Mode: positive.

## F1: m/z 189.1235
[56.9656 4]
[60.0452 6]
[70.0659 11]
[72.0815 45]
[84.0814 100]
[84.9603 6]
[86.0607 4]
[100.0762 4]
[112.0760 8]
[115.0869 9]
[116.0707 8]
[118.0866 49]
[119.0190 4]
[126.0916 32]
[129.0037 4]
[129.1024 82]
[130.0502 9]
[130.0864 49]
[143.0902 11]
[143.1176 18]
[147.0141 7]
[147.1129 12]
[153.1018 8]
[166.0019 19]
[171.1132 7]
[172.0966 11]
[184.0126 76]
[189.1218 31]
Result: [M+H]+ of C8H16N2O3, probably N-alpha-acetyllysine, CC(=O)NC(CCCCN)C(=O)O. Elutes at 21 s.
Peak assignments: 60.0452 C2H6NO+; 70.0659 C4H8N+; 72.0815 C4H10N+ (*CCCCN); 84.0814 C5H10N+; 86.0607 C4H8NO+; 112.0760 C6H10NO+; 115.0869 C5H11N2O+; 116.0707 C5H10NO2+; 118.0866 C5H12NO2+; 126.0916 C7H12NO+; 129.1024 C6H13N2O+; 130.0502 C5H8NO3+ (*CC(NC(C)=O)C(=O)O); 130.0864 C6H12NO2+ (*C(CCCCN)C(=O)O); 143.1176 C7H15N2O+; 147.1129 C6H15N2O2+; 153.1018 C8H13N2O+; 171.1132 C8H15N2O2+; 172.0966 C8H14NO3+; 189.1218 C8H17N2O3+ precursor
Chance of each structure for C8H16N2O3 [M+H]+: N-alpha-acetyllysine, CC(=O)NC(CCCCN)C(=O)O 0.80; other 0.20

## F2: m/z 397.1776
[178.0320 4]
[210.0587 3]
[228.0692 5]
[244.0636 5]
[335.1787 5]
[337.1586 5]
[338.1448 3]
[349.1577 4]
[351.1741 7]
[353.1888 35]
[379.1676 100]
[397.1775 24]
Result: Precursor loses H2O to 379.1676, CO2 to 353.1888. Elutes at 45 s.

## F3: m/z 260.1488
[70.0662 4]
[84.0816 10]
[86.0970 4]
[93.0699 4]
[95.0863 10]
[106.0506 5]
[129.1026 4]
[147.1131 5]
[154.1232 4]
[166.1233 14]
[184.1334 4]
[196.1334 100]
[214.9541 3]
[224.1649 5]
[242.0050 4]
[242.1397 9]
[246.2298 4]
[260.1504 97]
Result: Ion C12H22NO5+, likely [M+H]+ of C12H21NO5; structure open. Class: Carboxylic acids and derivatives. Elutes at 70 s.
Peak assignments: 84.0816 C5H10N+; 86.0970 C5H12N+; 95.0863 C7H11+; 106.0506 C3H8NO3+; 166.1233 C10H16NO+; 196.1334 C11H18NO2+; 242.1397 C12H20NO4+; 260.1504 C12H22NO5+ precursor

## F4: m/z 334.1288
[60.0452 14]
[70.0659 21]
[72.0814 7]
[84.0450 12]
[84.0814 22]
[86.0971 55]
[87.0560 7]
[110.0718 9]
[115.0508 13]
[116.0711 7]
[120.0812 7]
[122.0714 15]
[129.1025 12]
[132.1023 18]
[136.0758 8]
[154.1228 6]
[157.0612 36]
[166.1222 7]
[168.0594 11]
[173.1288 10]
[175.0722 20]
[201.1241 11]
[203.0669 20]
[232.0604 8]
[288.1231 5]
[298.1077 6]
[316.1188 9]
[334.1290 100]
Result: Precursor loses H2O to 316.1188, 2 H2O to 298.1077. By mass alone: 173.1288 C8H17N2O2+, 157.0612 C6H9N2O3+, 154.1228 C9H16NO+, 136.0758 C8H10NO+, 132.1023 C6H14NO2+, 129.1025 C6H13N2O+, 122.0714 C6H8N3+, 120.0812 C8H10N+, 116.0711 C5H10NO2+, 115.0508 C4H7N2O2+, 110.0718 C5H8N3+, 87.0560 C3H7N2O+, 86.0971 C5H12N+, 84.0814 C5H10N+, 84.0450 C4H6NO+, 72.0814 C4H10N+. Elutes at 33 s.

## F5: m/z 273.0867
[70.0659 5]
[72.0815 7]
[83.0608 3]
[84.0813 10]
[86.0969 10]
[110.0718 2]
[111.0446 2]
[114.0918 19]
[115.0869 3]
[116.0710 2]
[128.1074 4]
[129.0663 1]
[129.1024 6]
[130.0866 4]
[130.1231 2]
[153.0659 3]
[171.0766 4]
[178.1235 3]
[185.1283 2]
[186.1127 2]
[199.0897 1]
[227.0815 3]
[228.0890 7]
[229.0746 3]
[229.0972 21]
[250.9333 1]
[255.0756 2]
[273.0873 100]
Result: Ion C14H13N2O4+, likely [M+H]+ of C14H12N2O4; structure open. Elutes at 38 s.

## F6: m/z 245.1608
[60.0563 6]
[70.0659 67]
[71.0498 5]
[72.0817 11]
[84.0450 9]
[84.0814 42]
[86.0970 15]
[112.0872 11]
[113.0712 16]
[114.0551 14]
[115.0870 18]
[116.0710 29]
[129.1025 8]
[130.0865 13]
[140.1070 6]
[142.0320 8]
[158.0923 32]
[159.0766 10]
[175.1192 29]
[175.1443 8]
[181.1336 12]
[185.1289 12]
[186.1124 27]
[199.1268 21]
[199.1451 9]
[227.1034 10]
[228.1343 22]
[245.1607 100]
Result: [M+H]+ of C10H20N4O3; a weak lead is C4:0 N-Acyl Arginine, CCCC(=O)NC(CCCNC(=N)N)C(=O)O or something close to it. This structure is predicted, not taken from a compound database. Class: Carboxylic acids and derivatives. Elutes at 28 s.
Peak assignments: 70.0659 C4H8N+; 71.0498 C4H7O+; 72.0817 C4H10N+; 84.0450 C4H6NO+; 84.0814 C5H10N+; 86.0970 C5H12N+; 112.0872 C5H10N3+; 113.0712 C5H9N2O+; 114.0551 C5H8NO2+; 115.0870 C5H11N2O+; 116.0710 C5H10NO2+; 129.1025 C6H13N2O+; 130.0865 C6H12NO2+; 140.1070 C8H14NO+; 158.0923 C6H12N3O2+; 159.0766 C6H11N2O3+; 175.1192 C6H15N4O2+; 175.1443 C8H19N2O2+; 185.1289 C9H17N2O2+; 186.1124 C9H16NO3+; 228.1343 C10H18N3O3+; 245.1607 C10H21N4O3+ precursor
Chance of each structure for C10H20N4O3 [M+H]+: C4:0 N-Acyl Arginine, CCCC(=O)NC(CCCNC(=N)N)C(=O)O (in silico) 0.74; other 0.26

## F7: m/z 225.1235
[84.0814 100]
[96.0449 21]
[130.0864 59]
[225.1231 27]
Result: Ion formula C11H17N2O3+; adduct and structure open. Class: Carboxylic acids and derivatives. Elutes at 19 s.
Peak assignments: 84.0814 C5H10N+; 96.0449 C5H6NO+; 130.0864 C6H12NO2+; 225.1231 C11H17N2O3+ precursor
Chance of each structure: 2-amino-6-(3-hydroxypyridin-1-ium-1-yl)hexanoic acid, NC(CCCC[n+]1cccc(O)c1)C(=O)O as [M]+ 0.30; NC(CCCCn1ccc(=O)cc1)C(=O)O as [M+H]+ (in silico) 0.04; other 0.66

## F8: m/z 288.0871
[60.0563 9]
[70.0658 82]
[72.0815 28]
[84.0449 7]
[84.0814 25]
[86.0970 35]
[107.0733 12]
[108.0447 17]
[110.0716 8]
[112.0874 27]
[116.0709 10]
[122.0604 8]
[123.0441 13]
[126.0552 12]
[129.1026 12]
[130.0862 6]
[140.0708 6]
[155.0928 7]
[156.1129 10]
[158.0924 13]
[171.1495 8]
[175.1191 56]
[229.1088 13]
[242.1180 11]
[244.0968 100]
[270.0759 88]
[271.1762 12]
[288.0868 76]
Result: Precursor loses H2O to 270.0759, CO2 to 244.0968. By mass alone: 158.0924 C6H12N3O2+, 156.1129 C7H14N3O+, 155.0928 C6H11N4O+, 140.0708 C7H10NO2+, 130.0862 C6H12NO2+, 129.1026 C6H13N2O+, 126.0552 C6H8NO2+, 123.0441 C7H7O2+, 122.0604 C7H8NO+, 116.0709 C5H10NO2+, 112.0874 C5H10N3+, 110.0716 C5H8N3+, 108.0447 C6H6NO+, 86.0970 C5H12N+, 84.0814 C5H10N+, 84.0449 C4H6NO+. Elutes at 27 s.

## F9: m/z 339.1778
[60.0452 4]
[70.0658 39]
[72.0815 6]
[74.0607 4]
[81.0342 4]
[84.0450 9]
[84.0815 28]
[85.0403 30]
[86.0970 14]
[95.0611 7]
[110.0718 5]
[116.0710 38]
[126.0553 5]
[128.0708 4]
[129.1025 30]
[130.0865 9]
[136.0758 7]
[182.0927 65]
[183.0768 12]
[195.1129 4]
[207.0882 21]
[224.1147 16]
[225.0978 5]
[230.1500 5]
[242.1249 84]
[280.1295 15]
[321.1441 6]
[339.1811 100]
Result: By mass alone: 136.0758 C8H10NO+, 130.0865 C6H12NO2+, 129.1025 C6H13N2O+, 128.0708 C6H10NO2+, 126.0553 C6H8NO2+, 116.0710 C5H10NO2+, 110.0718 C5H8N3+, 95.0611 C5H7N2+, 86.0970 C5H12N+, 85.0403 C3H5N2O+, 84.0815 C5H10N+, 84.0450 C4H6NO+. Elutes at 27 s.

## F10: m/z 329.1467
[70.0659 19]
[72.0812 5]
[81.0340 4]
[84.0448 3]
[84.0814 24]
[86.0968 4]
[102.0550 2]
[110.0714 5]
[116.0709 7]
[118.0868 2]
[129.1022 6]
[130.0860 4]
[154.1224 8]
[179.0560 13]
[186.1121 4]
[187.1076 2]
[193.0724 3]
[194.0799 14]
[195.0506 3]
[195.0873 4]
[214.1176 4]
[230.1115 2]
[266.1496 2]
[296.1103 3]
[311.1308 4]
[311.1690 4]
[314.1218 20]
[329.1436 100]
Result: By mass alone: 154.1224 C9H16NO+, 129.1022 C6H13N2O+, 118.0868 C5H12NO2+, 116.0709 C5H10NO2+, 110.0714 C5H8N3+, 102.0550 C4H8NO2+, 86.0968 C5H12N+, 84.0814 C5H10N+, 84.0448 C4H6NO+, 81.0340 C5H5O+, 72.0812 C4H10N+. Elutes at 24 s.

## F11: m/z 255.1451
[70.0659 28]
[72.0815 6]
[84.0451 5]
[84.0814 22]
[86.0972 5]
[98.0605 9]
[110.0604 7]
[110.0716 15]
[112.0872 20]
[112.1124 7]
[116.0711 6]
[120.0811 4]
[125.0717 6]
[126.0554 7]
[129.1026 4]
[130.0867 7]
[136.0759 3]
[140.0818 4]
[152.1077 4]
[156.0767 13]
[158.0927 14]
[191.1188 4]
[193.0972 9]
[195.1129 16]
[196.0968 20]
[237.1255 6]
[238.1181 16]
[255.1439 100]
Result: Precursor loses NH3 to 238.1181. By mass alone: 158.0927 C6H12N3O2+, 156.0767 C6H10N3O2+, 152.1077 C9H14NO+, 140.0818 C6H10N3O+, 136.0759 C8H10NO+, 130.0867 C6H12NO2+, 129.1026 C6H13N2O+, 126.0554 C6H8NO2+, 120.0811 C8H10N+, 116.0711 C5H10NO2+, 112.1124 C7H14N+, 112.0872 C5H10N3+, 110.0716 C5H8N3+, 110.0604 C6H8NO+, 98.0605 C5H8NO+, 84.0814 C5H10N+, 84.0451 C4H6NO+. Elutes at 28 s.

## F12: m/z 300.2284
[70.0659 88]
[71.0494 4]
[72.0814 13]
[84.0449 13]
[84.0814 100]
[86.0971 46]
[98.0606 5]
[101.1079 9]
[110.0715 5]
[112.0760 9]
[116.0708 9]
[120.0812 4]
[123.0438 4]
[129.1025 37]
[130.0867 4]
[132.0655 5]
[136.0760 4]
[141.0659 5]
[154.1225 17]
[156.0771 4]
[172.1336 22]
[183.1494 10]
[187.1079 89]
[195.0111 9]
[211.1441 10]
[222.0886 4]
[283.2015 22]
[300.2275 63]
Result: Ion C15H30N3O3+, likely [M+H]+ of C15H29N3O3; structure open. Elutes at 36 s.
Peak assignments: 70.0659 C4H8N+; 72.0814 C4H10N+; 84.0449 C4H6NO+; 84.0814 C5H10N+; 86.0971 C5H12N+; 98.0606 C5H8NO+; 101.1079 C5H13N2+; 110.0715 C5H8N3+; 112.0760 C6H10NO+; 116.0708 C5H10NO2+; 129.1025 C6H13N2O+; 132.0655 C5H10NO3+; 136.0760 C8H10NO+; 141.0659 C6H9N2O2+; 154.1225 C9H16NO+; 172.1336 C9H18NO2+; 183.1494 C10H19N2O+; 187.1079 C8H15N2O3+; 211.1441 C11H19N2O2+; 283.2015 C15H27N2O3+; 300.2275 C15H30N3O3+ precursor

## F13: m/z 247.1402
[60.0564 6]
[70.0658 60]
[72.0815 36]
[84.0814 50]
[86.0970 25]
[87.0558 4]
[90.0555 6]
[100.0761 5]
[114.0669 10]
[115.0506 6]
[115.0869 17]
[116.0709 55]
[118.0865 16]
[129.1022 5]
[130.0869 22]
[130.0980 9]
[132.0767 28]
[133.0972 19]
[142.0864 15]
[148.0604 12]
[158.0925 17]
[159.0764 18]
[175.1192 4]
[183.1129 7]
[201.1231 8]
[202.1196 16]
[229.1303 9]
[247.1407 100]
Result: Ion C9H19N4O4+, likely [M+H]+ of C9H18N4O4; structure open. Elutes at 20 s.
Peak assignments: 70.0658 C4H8N+; 72.0815 C4H10N+; 84.0814 C5H10N+; 86.0970 C5H12N+; 87.0558 C3H7N2O+; 90.0555 C3H8NO2+; 100.0761 C5H10NO+; 114.0669 C4H8N3O+; 115.0506 C4H7N2O2+; 115.0869 C5H11N2O+; 116.0709 C5H10NO2+; 118.0865 C5H12NO2+; 129.1022 C6H13N2O+; 130.0869 C6H12NO2+; 130.0980 C5H12N3O+; 132.0767 C4H10N3O2+; 133.0972 C5H13N2O2+; 142.0864 C7H12NO2+; 148.0604 C5H10NO4+; 158.0925 C6H12N3O2+; 159.0764 C6H11N2O3+; 175.1192 C6H15N4O2+; 202.1196 C8H16N3O3+; 229.1303 C9H17N4O3+; 247.1407 C9H19N4O4+ precursor
Chance of each structure for C9H18N4O4 [M+H]+: N-omega-carboxyethyl-arginine, CC(NC(N)=NCCCC(N)C(=O)O)C(=O)O 0.30; CC(O)C(=O)NC(=N)NCCCC(N)C(=O)O (in silico) 0.05; other 0.65

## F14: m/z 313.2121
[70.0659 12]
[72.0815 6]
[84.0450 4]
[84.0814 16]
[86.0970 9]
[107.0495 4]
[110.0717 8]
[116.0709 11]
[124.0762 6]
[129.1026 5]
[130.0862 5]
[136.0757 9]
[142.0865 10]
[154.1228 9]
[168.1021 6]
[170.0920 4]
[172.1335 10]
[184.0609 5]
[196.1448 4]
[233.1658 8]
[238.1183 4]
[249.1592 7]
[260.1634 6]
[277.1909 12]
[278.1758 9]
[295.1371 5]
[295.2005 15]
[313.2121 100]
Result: Ion formula probably C16H29N2O4+. Elutes at 31 s.
Peak assignments: 70.0659 C4H8N+; 72.0815 C4H10N+; 84.0450 C4H6NO+; 84.0814 C5H10N+; 86.0970 C5H12N+; 107.0495 C7H7O+; 116.0709 C5H10NO2+; 124.0762 C7H10NO+; 129.1026 C6H13N2O+; 130.0862 C6H12NO2+; 136.0757 C8H10NO+; 142.0865 C7H12NO2+; 154.1228 C9H16NO+; 168.1021 C9H14NO2+; 172.1335 C9H18NO2+; 184.0609 C8H10NO4+; 233.1658 C14H21N2O+; 249.1592 C14H21N2O2+; 277.1909 C16H25N2O2+; 278.1758 C16H24NO3+; 313.2121 C16H29N2O4+ precursor

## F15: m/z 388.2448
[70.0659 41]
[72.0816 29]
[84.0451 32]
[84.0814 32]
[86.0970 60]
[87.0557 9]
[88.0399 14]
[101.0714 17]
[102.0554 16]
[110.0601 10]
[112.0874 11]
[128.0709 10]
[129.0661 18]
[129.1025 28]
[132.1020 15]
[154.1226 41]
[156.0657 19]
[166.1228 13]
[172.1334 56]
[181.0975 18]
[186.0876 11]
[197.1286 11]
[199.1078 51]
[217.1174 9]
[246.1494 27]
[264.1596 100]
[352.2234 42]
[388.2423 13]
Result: Ion formula probably C18H34N3O6+. This ion alone may not settle the call. Elutes at 35 s.
Peak assignments: 70.0659 C4H8N+; 72.0816 C4H10N+; 84.0451 C4H6NO+; 84.0814 C5H10N+; 86.0970 C5H12N+; 87.0557 C3H7N2O+; 88.0399 C3H6NO2+; 101.0714 C4H9N2O+; 102.0554 C4H8NO2+; 110.0601 C6H8NO+; 112.0874 C5H10N3+; 128.0709 C6H10NO2+; 129.0661 C5H9N2O2+; 129.1025 C6H13N2O+; 132.1020 C6H14NO2+; 154.1226 C9H16NO+; 156.0657 C7H10NO3+; 166.1228 C10H16NO+; 172.1334 C9H18NO2+; 181.0975 C9H13N2O2+; 186.0876 C7H12N3O3+; 197.1286 C10H17N2O2+; 199.1078 C9H15N2O3+; 246.1494 C15H20NO2+; 264.1596 C15H22NO3+; 352.2234 C18H30N3O4+; 388.2423 C18H34N3O6+ precursor

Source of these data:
Species: Homo sapiens
Mass spectrometer: Q Exactive
Study design: Pilot study of an anti-inflammatory diet in patients with active rheumatoid arthritis. Plasma and fecal samples were collected from each patient at three time points (T1, T2, T3) during the diet. Food items and blanks were also run.
Method: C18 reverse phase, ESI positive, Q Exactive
Time: visit T1
Clinical group: rheumatoid arthritis
Extract: methanol-water (1:1)
Treatment: anti-inflammatory diet
Material: feces
Title: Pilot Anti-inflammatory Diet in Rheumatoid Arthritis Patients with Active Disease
